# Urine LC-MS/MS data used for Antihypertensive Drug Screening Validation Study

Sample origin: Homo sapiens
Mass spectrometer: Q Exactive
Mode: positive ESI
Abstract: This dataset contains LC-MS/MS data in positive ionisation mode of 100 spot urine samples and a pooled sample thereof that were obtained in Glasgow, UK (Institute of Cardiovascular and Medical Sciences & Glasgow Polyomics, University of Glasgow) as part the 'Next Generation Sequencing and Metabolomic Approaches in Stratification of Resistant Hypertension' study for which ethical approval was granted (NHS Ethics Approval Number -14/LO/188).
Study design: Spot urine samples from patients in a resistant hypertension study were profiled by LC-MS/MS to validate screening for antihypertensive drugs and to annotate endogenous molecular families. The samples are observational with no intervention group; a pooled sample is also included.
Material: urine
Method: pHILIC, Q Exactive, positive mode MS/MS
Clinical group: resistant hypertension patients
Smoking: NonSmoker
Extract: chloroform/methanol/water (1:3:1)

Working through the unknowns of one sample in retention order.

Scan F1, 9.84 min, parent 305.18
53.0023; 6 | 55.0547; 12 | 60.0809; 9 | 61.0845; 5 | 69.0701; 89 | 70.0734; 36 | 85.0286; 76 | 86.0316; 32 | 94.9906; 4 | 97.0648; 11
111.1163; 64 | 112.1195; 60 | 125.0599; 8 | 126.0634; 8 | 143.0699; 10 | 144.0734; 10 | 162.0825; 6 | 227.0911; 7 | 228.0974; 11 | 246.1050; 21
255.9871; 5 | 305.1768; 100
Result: Fragments with one fitting formula: 97.0648 C6H9O+, 85.0286 C4H5O2+, 69.0701 C5H9+, 60.0809 C3H10N+, 55.0547 C4H7+.

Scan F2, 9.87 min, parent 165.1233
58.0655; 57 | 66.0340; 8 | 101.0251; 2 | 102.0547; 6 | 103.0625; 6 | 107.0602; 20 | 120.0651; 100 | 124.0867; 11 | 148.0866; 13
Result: Fragments with one fitting formula: 58.0655 C3H8N+.

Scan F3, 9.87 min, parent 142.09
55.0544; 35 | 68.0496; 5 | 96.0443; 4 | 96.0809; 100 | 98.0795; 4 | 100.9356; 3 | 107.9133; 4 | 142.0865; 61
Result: Unassigned.

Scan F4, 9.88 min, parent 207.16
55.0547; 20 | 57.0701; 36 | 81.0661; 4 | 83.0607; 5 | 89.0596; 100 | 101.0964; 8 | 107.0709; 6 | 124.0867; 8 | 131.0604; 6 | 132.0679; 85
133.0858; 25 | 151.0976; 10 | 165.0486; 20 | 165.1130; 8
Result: Fragments with one fitting formula: 151.0976 C7H11N4+, 133.0858 C6H13O3+, 124.0867 C6H10N3+, 101.0964 C6H13O+, 89.0596 C4H9O2+, 57.0701 C4H9+.

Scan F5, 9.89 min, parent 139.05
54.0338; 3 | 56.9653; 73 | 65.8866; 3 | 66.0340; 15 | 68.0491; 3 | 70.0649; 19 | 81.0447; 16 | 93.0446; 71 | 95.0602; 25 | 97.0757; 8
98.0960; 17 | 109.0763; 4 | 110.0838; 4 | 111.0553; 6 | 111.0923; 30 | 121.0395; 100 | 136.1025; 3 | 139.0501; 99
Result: Fragments with one fitting formula: 111.0553 C5H7N2O+, 95.0602 C5H7N2+, 93.0446 C5H5N2+, 81.0447 C4H5N2+, 66.0340 C4H4N+.

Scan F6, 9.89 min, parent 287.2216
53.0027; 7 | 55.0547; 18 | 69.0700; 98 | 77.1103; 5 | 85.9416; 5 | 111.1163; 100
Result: Fragments with one fitting formula: 69.0700 C5H9+, 55.0547 C4H7+.

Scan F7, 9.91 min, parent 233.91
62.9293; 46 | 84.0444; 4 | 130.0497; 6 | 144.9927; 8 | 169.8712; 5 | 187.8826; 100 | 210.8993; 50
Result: Likely inorganic or metal-containing ion.

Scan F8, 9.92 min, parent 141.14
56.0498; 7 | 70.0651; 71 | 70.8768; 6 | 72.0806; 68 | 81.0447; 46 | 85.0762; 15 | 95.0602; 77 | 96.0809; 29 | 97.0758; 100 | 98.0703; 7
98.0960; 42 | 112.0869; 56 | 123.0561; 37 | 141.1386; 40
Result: Fragments with one fitting formula: 98.0960 C6H12N+, 97.0758 C5H9N2+, 96.0809 C6H10N+, 85.0762 C4H9N2+, 72.0806 C4H10N+, 70.0651 C4H8N+, 56.0498 C3H6N+.

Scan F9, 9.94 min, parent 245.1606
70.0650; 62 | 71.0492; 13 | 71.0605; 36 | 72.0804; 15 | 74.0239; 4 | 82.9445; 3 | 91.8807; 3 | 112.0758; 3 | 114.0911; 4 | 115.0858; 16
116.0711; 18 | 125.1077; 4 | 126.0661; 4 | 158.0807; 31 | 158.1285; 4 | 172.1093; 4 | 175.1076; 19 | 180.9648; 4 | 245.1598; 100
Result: Fragments with one fitting formula: 158.1285 C7H16N3O+, 126.0661 C5H8N3O+, 125.1077 C7H13N2+, 116.0711 C5H10NO2+, 114.0911 C6H12NO+, 74.0239 C2H4NO2+, 72.0804 C4H10N+, 71.0605 C3H7N2+, 71.0492 C4H7O+, 70.0650 C4H8N+.

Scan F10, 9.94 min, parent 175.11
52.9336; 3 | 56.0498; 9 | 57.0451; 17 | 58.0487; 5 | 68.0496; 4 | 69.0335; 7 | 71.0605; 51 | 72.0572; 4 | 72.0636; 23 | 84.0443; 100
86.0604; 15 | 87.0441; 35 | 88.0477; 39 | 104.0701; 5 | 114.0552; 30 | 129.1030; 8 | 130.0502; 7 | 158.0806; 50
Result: Fragments with one fitting formula: 130.0502 C5H8NO3+, 86.0604 C4H8NO+, 69.0335 C4H5O+, 57.0451 C2H5N2+, 56.0498 C3H6N+.

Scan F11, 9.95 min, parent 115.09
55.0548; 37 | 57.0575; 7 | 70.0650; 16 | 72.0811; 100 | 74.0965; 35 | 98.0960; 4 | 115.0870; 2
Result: Not annotated.

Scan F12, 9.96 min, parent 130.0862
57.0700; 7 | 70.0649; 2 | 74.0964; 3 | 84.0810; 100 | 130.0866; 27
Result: Fragments with one fitting formula: 84.0810 C5H10N+, 57.0700 C4H9+.

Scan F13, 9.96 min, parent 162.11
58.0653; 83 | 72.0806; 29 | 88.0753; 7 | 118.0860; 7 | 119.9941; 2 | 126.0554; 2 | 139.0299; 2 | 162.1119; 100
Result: Fragments with one fitting formula: 118.0860 C5H12NO2+, 88.0753 C4H10NO+.

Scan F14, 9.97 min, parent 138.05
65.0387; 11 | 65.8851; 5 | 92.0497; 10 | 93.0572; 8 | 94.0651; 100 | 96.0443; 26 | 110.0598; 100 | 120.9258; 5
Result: Fragments with one fitting formula: 65.0387 C5H5+.

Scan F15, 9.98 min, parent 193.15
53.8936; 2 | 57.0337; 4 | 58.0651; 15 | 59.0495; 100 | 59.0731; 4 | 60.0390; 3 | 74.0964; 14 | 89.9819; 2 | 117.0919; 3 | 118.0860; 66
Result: Fragments with one fitting formula: 74.0964 C4H12N+, 58.0651 C3H8N+.

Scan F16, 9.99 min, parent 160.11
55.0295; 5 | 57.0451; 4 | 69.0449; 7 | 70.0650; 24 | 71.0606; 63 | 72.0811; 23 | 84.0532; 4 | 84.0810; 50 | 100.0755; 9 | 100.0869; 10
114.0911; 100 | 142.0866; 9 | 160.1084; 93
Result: Fragments with one fitting formula: 84.0810 C5H10N+, 72.0811 C4H10N+, 71.0606 C3H7N2+, 70.0650 C4H8N+, 69.0449 C3H5N2+, 55.0295 C2H3N2+.

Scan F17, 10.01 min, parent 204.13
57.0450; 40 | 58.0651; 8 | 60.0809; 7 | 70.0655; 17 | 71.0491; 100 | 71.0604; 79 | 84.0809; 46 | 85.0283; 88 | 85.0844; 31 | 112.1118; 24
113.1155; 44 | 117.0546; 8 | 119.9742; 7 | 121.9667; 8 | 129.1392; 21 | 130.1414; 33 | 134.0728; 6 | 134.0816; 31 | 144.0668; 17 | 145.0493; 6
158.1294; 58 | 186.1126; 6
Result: Fragments with one fitting formula: 57.0450 C2H5N2+.

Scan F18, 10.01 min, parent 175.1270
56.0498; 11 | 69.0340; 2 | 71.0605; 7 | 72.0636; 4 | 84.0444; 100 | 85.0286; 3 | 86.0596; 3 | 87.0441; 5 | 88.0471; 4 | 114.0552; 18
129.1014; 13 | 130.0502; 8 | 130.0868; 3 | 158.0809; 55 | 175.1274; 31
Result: Ion C7H16N3O2+, likely [M+H]+ of C7H15N3O2; structure open. The selected precursor is its M+1 isotope peak.

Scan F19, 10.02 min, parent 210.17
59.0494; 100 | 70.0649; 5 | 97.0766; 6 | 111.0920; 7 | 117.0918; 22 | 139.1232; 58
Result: Fragments with one fitting formula: 139.1232 C8H15N2+, 111.0920 C6H11N2+.

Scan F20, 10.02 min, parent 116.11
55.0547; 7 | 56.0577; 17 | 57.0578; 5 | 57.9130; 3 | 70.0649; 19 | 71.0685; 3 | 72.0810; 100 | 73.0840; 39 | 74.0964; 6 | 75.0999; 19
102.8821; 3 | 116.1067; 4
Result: Unknown.

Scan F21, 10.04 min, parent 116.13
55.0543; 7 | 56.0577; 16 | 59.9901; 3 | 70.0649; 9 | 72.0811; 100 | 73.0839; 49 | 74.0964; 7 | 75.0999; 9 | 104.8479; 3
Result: Fragments with one fitting formula: 74.0964 C4H12N+, 72.0811 C4H10N+.

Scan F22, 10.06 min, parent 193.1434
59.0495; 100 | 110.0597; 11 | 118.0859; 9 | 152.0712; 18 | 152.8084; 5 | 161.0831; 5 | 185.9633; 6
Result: Fragments with one fitting formula: 118.0859 C5H12NO2+, 59.0495 C3H7O+.
